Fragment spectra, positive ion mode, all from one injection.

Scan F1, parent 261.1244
weak: [154.0573 70.0654 [C4H8N+]]
medium: [258.1464 215.1400 204.1342 176.1234 175.1180 169.0615 [C7H9N2O3+] 167.0837 158.0926 148.0619 147.0768 [C5H11N2O3+] 141.0672 137.0468 136.0737 131.0885 131.0492 [C9H7O+] 129.0653 [C5H9N2O2+] 123.0548 [C6H7N2O+] 119.0501 [C8H7O+] 116.0703 [C5H10NO2+] 115.0869 [C5H11N2O+] 113.0723 110.0689 104.0518 96.0458 86.0965 [C5H12N+] 85.0477 72.0810 [C4H10N+]]
strong: [147.1129 129.1025 102.0554 [C4H8NO2+]]
very strong: [130.0866 [C6H12NO2+] 130.0494 [C5H8NO3+] 84.0809 [C5H10N+] 84.0446 [C4H6NO+]]
Assignment: Tentatively cyclo(tyrosyl-prolyl), O=C1NC(Cc2ccc(O)cc2)C(=O)N2CCCC12 or a related isomer (C14H16N2O3, [M+H]+). This spectrum alone may not be enough to confirm it. Estimated probability 0.52. Retention 0.3 min.
Chance of each structure for C14H16N2O3 [M+H]+: cyclo(tyrosyl-prolyl), O=C1NC(Cc2ccc(O)cc2)C(=O)N2CCCC12 (52%) | none of these (48%)

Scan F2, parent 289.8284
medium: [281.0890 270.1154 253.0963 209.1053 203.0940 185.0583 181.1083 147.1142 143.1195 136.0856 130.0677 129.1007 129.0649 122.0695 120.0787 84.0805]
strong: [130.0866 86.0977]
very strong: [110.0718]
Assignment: By mass alone: 84.0805 C5H10N+. Retention 2.2 min.

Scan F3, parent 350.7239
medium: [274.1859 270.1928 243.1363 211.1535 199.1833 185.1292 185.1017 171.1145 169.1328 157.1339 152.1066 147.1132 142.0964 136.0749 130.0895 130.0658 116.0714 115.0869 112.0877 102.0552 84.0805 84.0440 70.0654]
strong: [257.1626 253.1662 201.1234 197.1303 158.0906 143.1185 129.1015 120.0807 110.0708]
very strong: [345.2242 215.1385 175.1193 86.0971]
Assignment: By mass alone: 143.1185 C7H15N2O+, 130.0658 C9H8N+, 116.0714 C5H10NO2+, 115.0869 C5H11N2O+, 110.0708 C5H8N3+, 102.0552 C4H8NO2+, 86.0971 C5H12N+, 84.0805 C5H10N+, 84.0440 C4H6NO+, 70.0654 C4H8N+. Retention 3.0 min.

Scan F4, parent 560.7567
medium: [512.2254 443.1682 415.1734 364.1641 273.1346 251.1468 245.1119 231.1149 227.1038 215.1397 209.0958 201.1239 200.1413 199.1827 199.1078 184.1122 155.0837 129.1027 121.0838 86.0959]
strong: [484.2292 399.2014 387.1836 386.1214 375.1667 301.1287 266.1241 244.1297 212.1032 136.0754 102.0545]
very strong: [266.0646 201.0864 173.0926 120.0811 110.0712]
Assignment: By mass alone: 110.0712 C5H8N3+, 102.0545 C4H8NO2+, 86.0959 C5H12N+. Retention 3.0 min.

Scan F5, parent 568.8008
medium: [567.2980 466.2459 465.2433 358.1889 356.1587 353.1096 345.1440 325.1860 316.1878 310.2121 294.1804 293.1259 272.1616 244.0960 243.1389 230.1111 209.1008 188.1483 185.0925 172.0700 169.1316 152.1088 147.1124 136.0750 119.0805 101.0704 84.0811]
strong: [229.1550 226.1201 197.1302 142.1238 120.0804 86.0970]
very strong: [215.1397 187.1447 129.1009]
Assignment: By mass alone: 147.1124 C6H15N2O2+, 101.0704 C4H9N2O+, 86.0970 C5H12N+, 84.0811 C5H10N+. Retention 3.2 min.

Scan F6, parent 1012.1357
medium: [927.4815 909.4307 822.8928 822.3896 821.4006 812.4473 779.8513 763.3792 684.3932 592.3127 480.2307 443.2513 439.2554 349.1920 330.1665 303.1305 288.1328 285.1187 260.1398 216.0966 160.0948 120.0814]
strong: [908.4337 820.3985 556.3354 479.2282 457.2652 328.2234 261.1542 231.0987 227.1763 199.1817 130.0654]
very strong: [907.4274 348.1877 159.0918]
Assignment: By mass alone: 159.0918 C10H11N2+, 130.0654 C9H8N+. Retention 3.7 min.

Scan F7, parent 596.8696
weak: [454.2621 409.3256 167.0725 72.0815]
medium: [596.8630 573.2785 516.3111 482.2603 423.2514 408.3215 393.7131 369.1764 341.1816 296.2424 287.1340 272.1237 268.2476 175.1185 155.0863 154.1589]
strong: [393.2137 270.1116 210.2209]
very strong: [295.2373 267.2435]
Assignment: By mass alone: 155.0863 C12H11+, 154.1589 C10H20N+. Retention 5.0 min.

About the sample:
Organism or sample type: Mus musculus
Acquired on: impact
Run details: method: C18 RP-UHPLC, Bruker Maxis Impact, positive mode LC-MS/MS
Tags: GNPS, Metabolomics, mus musculus
